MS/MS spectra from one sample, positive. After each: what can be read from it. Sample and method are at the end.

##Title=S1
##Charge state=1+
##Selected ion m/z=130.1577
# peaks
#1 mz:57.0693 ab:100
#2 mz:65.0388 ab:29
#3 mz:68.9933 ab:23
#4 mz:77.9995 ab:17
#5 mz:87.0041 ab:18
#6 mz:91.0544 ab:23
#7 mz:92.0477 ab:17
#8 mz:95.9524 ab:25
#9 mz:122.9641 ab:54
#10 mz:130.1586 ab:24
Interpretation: Ion formula probably C8H20N+. Some main peaks are unassigned, so the spectrum may be mixed. It comes off at 17.7 min.

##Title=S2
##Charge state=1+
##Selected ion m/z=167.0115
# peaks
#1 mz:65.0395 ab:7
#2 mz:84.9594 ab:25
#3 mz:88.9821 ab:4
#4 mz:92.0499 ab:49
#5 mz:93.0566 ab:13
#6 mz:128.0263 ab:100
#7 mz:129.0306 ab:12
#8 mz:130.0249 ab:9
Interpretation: By mass alone: 92.0499 C6H6N+. No formula scored well. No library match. It comes off at 17.7 min.

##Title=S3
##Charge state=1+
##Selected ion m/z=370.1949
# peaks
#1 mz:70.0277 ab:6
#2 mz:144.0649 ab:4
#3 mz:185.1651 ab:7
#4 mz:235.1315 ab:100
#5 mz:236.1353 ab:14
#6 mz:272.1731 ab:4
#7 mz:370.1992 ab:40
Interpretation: Ion formula probably C20H29NNaO4+. A better scan would help confirm this. It comes off at 17.7 min.
Fragment ions: m/z 144.0649 C6H10NO3+ | m/z 235.1315 C12H20NaO3+ (C8H9NO lost) | m/z 370.1992 C20H29NNaO4+ precursor

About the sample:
Sample origin: Streptomyces sp.
Preparation in this study: Extracts of broth and mycelium from cultures in medium A and GYM, some with XAD resin; Agilent 6550 Q-TOF LC-MS; data converted to mzXML.
Extract: XAD resin adsorption
Strain: CBMAI 2043
Material: culture broth
Study: Endophytic Streptomyces sp. CBMAI 2043
